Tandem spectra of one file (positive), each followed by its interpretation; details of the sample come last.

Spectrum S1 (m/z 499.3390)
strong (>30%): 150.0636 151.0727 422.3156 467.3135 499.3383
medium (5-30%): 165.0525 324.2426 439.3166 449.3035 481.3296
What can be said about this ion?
Tentative composition C31H47O5+. A better scan would help confirm this. Elutes at 13.2 min.

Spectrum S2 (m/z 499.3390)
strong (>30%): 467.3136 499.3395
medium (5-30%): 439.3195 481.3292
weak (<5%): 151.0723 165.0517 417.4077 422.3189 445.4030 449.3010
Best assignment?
Likely formula C29H48O5 ([M+Na]+, ion C29H48NaO5+). Elutes at 13.2 min.
Peaks: 151.0723 C7H12NaO2+; 165.0517 C7H10NaO3+; 439.3195 C29H43O3+; 467.3136 C28H44NaO4+; 481.3292 C29H46NaO4+; 499.3395 precursor
Chance of each structure for C29H48O5 [M+Na]+: CCCC(C)C1OC1CC(C)C=CC=C(C)C1OC(=O)CC(O)CCC(C)(OC)CC=CC1C (0.30); COC1C=C2C3(O)CCC(C(C)C=CC(C)C(C)C)C3(C)CCC2(O)C2(C)CCC(O)CC12O (0.06); something else (0.64)

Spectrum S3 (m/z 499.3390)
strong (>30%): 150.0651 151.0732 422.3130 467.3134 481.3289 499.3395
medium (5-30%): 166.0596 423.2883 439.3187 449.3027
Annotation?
Tentative composition C31H47O5+. A better scan would help confirm this. Elutes at 13.2 min.
Peaks: 423.2883 C28H39O3+; 439.3187 C29H43O3+; 449.3027 C30H41O3+; 467.3134 C30H43O4+; 481.3289 C31H45O4+; 499.3395 precursor

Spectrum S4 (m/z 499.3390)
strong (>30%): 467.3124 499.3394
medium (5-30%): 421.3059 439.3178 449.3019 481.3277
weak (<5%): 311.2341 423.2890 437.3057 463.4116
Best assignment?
Likely formula C29H48O5 ([M+Na]+, ion C29H48NaO5+). Elutes at 13.2 min.
Peaks: 311.2341 C20H32NaO+; 421.3059 C27H42NaO2+; 439.3178 C27H44NaO3+; 467.3124 C28H44NaO4+; 481.3277 C29H46NaO4+; 499.3394 precursor
Chance of each structure for C29H48O5 [M+Na]+: CCCC(C)C1OC1CC(C)C=CC=C(C)C1OC(=O)CC(O)CCC(C)(OC)CC=CC1C (0.30); COC1C=C2C3(O)CCC(C(C)C=CC(C)C(C)C)C3(C)CCC2(O)C2(C)CCC(O)CC12O (0.06); something else (0.64)

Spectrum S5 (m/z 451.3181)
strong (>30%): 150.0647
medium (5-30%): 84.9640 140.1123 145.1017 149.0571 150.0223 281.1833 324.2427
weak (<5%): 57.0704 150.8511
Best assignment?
Likely formula C28H44O3 ([M+Na]+, ion C28H44NaO3+). This ion alone may not settle the call. Elutes at 13.2 min.
Peaks: 57.0704 C4H9+; 145.1017 C11H13+; 149.0571 C7H10NaO2+

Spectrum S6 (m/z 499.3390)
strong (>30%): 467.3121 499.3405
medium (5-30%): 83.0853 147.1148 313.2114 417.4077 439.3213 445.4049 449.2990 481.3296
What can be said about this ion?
Tentative composition C31H47O5+. A better scan would help confirm this. Elutes at 13.2 min.
Peaks: 83.0853 C6H11+; 439.3213 C29H43O3+; 467.3121 C30H43O4+; 481.3296 C31H45O4+; 499.3405 precursor

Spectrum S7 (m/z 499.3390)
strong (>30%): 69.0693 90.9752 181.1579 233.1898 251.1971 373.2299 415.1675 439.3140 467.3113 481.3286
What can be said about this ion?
Tentative composition C31H47O5+. A better scan would help confirm this. Elutes at 13.2 min.

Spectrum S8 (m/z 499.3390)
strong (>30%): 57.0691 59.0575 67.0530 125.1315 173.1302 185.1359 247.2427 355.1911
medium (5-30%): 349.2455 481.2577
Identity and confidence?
Tentative composition C29H48NaO5+. A better scan would help confirm this. Elutes at 13.2 min.

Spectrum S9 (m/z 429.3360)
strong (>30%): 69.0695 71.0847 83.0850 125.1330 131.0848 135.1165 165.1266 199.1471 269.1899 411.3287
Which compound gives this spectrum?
Likely formula C28H44O3 ([M+H]+, ion C28H45O3+). Elutes at 13.3 min.
Peaks: 69.0695 C5H9+; 71.0847 C5H11+; 83.0850 C6H11+; 125.1330 C9H17+; 131.0848 C10H11+; 135.1165 C10H15+; 165.1266 C11H17O+; 199.1471 C15H19+; 269.1899 C19H25O+
Chance of each structure for C28H44O3 [M+H]+: Ergosterol peroxide, CC(C)C(C)C=CC(C)C1CCC2C1(C)CCC1C23C=CC2(CC(O)CCC12C)OO3 (0.30); CC(C)C(C)C=CC(C)C1CCC2C3=CC(O)C45CC(O)CCC4(C)C3(CCC21C)O5 (0.13); 3beta,5alpha-dihydroxyergosta-7,22-dien-6-one, CC(C)C(C)C=CC(C)C1CCC2C3=CC(=O)C4(O)CC(O)CCC4(C)C3CCC21C (0.07); something else (0.50)

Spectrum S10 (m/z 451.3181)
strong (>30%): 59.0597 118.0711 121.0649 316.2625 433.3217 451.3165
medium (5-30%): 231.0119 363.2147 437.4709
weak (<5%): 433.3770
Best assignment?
Ion formula C28H44NaO3+; adduct and structure open. This ion alone may not settle the call. Some main peaks are unassigned, so the spectrum may be mixed. Elutes at 13.3 min.

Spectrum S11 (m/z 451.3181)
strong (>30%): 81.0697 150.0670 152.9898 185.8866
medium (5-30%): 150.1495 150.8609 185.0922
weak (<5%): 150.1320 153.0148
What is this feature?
Tentatively Ergosterol peroxide, CC(C)C(C)C=CC(C)C1CCC2C1(C)CCC1C23C=CC2(CC(O)CCC12C)OO3 (C28H44O3, [M+Na]+). This ion alone may not settle the call. Elutes at 13.3 min.
Peaks: 81.0697 C6H9+; 150.0670 C9H10O2+•; 185.0922 C11H14NaO+

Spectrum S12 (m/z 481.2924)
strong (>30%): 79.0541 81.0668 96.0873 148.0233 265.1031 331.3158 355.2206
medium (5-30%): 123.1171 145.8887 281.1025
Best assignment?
Tentative composition C28H42NaO5+. A better scan would help confirm this. Some main peaks are unassigned, so the spectrum may be mixed. Elutes at 13.3 min.

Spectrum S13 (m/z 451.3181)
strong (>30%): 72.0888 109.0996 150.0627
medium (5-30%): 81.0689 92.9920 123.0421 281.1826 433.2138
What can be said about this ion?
Ion formula C28H44NaO3+; adduct and structure open. This ion alone may not settle the call. Some main peaks are unassigned, so the spectrum may be mixed. Elutes at 13.4 min.

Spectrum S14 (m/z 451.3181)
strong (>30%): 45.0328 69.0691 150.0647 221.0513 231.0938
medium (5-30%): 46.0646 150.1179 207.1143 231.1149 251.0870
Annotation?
Tentatively Ergosterol peroxide, CC(C)C(C)C=CC(C)C1CCC2C1(C)CCC1C23C=CC2(CC(O)CCC12C)OO3 (C28H44O3, [M+Na]+). This ion alone may not settle the call. Elutes at 13.5 min.
Peaks: 45.0328 C2H5O+; 69.0691 C5H9+

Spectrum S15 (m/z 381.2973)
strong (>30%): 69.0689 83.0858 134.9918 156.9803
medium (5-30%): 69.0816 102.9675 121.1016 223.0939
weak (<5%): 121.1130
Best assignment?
Probably MG 18:0, C21H42O4, as [M+Na]+. This ion alone may not settle the call. Elutes at 13.6 min.
Peaks: 69.0689 C5H9+; 83.0858 C6H11+; 121.1016 C9H13+

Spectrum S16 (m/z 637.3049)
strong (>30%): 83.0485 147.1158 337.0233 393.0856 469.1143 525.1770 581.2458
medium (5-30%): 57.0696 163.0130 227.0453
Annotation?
Tentatively CC(C)(C)c1ccc(OP2(=O)OCC3(CO2)COP(=O)(Oc2ccc(C(C)(C)C)cc2C(C)(C)C)OC3)c(C(C)(C)C)c1 (C33H50O8P2, [M+H]+). Elutes at 13.6 min.
Peaks: 57.0696 C4H9+; 83.0485 C5H7O+; 147.1158 C11H15+; 227.0453 C10H12O4P+; 337.0233 C11H15O8P2+; 393.0856 C15H23O8P2+; 469.1143 C21H27O8P2+; 525.1770 C25H35O8P2+
Chance of each structure for C33H50O8P2 [M+H]+: CC(C)(C)c1ccc(OP2(=O)OCC3(CO2)COP(=O)(Oc2ccc(C(C)(C)C)cc2C(C)(C)C)OC3)c(C(C)(C)C)c1 (0.62); something else (0.38)

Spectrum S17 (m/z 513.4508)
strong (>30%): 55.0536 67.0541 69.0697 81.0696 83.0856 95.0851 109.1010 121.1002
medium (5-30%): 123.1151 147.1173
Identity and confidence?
Tentative composition C31H61O5+. Elutes at 13.7 min.
Peaks: 55.0536 C4H7+; 67.0541 C5H7+; 69.0697 C5H9+; 81.0696 C6H9+; 83.0856 C6H11+; 95.0851 C7H11+; 109.1010 C8H13+; 121.1002 C9H13+; 147.1173 C11H15+

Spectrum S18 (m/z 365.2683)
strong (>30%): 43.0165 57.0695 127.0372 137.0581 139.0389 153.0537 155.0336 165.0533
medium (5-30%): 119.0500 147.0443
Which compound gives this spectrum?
Tentatively 1-(2,4,6-trihydroxyphenyl)hexadecan-1-one, CCCCCCCCCCCCCCCC(=O)c1c(O)cc(O)cc1O or a related isomer (C22H36O4, [M+H]+). Class: Organooxygen compounds. Elutes at 13.7 min.
Peaks: 57.0695 C4H9+; 139.0389 C7H7O3+; 147.0443 C9H7O2+; 153.0537 C8H9O3+; 155.0336 C7H7O4+; 165.0533 C9H9O3+
Chance of each structure for C22H36O4 [M+H]+: 1-(2,4,6-trihydroxyphenyl)hexadecan-1-one, CCCCCCCCCCCCCCCC(=O)c1c(O)cc(O)cc1O (0.29); something else (0.71)

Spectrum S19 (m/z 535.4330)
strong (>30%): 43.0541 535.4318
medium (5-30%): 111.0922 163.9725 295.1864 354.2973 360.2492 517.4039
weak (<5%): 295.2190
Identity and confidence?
Tentative composition C31H60NaO5+. This ion alone may not settle the call. Elutes at 13.8 min.

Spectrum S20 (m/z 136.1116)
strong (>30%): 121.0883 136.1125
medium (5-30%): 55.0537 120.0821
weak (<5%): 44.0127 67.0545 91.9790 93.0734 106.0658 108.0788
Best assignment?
Ion formula C9H14N+; adduct and structure open. A better scan would help confirm this. Elutes at 13.8 min.
Peaks: 55.0537 C4H7+; 121.0883 C8H11N+•; 136.1125 precursor

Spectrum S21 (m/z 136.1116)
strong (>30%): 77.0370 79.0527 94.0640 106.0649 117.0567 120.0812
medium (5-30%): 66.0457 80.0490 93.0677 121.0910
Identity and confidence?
Ion formula C9H14N+; adduct and structure open. A better scan would help confirm this. Elutes at 13.8 min.
Peaks: 80.0490 C5H6N+; 94.0640 C6H8N+; 106.0649 C7H8N+; 120.0812 C8H10N+

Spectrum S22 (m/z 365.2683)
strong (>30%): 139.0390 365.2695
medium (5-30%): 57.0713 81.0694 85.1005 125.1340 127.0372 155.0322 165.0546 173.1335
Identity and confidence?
Ion formula C22H37O4+; adduct and structure open. A better scan would help confirm this. Elutes at 13.8 min.
Peaks: 81.0694 C6H9+; 85.1005 C6H13+; 139.0390 C7H7O3+; 165.0546 C9H9O3+; 365.2695 precursor
Chance of each structure for C22H36O4 [M+H]+: 1-(2,4,6-trihydroxyphenyl)hexadecan-1-one, CCCCCCCCCCCCCCCC(=O)c1c(O)cc(O)cc1O (0.12); something else (0.88)

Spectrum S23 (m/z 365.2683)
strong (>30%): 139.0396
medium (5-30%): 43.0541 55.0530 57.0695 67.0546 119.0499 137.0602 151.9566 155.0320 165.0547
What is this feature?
Ion formula C22H37O4+; adduct and structure open. A better scan would help confirm this. Elutes at 13.8 min.

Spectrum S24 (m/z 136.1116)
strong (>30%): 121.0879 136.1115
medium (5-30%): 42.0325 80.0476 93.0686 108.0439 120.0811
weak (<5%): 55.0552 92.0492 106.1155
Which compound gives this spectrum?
Ion formula C9H14N+; adduct and structure open. A better scan would help confirm this. Elutes at 13.8 min.
Peaks: 93.0686 C7H9+; 120.0811 C8H10N+; 121.0879 C8H11N+•; 136.1115 precursor

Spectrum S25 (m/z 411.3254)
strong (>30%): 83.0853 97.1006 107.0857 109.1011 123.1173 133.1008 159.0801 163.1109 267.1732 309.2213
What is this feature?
Tentative composition C28H43O2+. Class: Steroids and steroid derivatives. Elutes at 13.8 min.
Peaks: 83.0853 C6H11+; 97.1006 C7H13+; 107.0857 C8H11+; 109.1011 C8H13+; 123.1173 C9H15+; 133.1008 C10H13+; 159.0801 C11H11O+; 163.1109 C11H15O+; 267.1732 C19H23O+; 309.2213 C22H29O+
Chance of each structure for C28H42O2 [M+H]+: CC(C)C(C)C=CC(C)C1CCC2C3=CCC45OC4C(=O)CCC5(C)C3CCC21C (0.06); C=C(CCC(C)C1CCC2C3C=CC4=CC5OCC4(CC5O)C3CCC12C)C(C)C (0.05); something else (0.89)

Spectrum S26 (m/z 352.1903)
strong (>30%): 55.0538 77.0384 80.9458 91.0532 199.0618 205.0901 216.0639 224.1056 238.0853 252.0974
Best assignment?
Tentative composition C22H26NO3+. Elutes at 13.8 min.
Peaks: 55.0538 C4H7+; 77.0384 C6H5+; 91.0532 C7H7+; 199.0618 C12H9NO2+•; 216.0639 C12H10NO3+; 224.1056 C15H14NO+; 238.0853 C15H12NO2+

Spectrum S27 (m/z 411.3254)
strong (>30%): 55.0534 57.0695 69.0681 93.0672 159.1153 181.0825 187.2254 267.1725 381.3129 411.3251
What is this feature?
Tentative composition C28H43O2+. Elutes at 13.9 min.

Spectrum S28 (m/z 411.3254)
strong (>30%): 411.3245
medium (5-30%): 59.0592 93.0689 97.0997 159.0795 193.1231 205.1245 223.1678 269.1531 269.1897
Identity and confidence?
Ion formula C28H43O2+; adduct and structure open. Elutes at 13.9 min.

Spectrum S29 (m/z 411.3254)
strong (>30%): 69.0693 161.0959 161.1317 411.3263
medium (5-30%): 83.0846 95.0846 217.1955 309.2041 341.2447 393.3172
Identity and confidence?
Tentative composition C28H43O2+. Elutes at 13.9 min.

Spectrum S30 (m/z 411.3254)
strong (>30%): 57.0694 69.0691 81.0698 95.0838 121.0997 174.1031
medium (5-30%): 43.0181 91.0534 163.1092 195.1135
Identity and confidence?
Tentative composition C28H43O2+. Elutes at 13.9 min.
Peaks: 43.0181 C2H3O+; 57.0694 C4H9+; 69.0691 C5H9+; 81.0698 C6H9+; 91.0534 C7H7+; 174.1031 C12H14O+•

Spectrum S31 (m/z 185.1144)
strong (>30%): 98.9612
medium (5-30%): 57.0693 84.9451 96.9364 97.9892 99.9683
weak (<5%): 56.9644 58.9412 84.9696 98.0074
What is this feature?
Likely inorganic or metal-containing ion. A better scan would help confirm this. Elutes at 13.9 min.

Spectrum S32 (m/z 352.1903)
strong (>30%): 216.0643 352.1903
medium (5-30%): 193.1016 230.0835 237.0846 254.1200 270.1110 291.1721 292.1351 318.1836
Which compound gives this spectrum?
Tentative composition C22H26NO3+. Elutes at 13.9 min.
Peaks: 193.1016 C15H13+; 216.0643 C12H10NO3+; 270.1110 C16H16NO3+; 291.1721 C21H23O+; 352.1903 precursor

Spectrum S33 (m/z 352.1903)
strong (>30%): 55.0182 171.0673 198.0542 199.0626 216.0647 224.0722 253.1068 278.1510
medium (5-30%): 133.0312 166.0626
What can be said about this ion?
Tentative composition C22H26NO3+. Elutes at 13.9 min.
Peaks: 55.0182 C3H3O+; 166.0626 C9H10O3+•; 171.0673 C11H9NO+•; 198.0542 C12H8NO2+; 199.0626 C12H9NO2+•; 216.0647 C12H10NO3+

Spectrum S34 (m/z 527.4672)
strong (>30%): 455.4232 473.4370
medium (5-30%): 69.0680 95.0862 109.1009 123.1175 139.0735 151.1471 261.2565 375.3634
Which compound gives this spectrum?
Tentative composition C32H63O5+. Elutes at 14.0 min.

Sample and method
Species: Aspergillus section Flavi
Instrument: Agilent Quadrupole Time-of-Flight LC/MS
Material: agar culture plugs
Extract: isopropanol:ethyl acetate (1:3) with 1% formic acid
Medium: Czapek yeast agar (CYA)
Time: 7 days
Title: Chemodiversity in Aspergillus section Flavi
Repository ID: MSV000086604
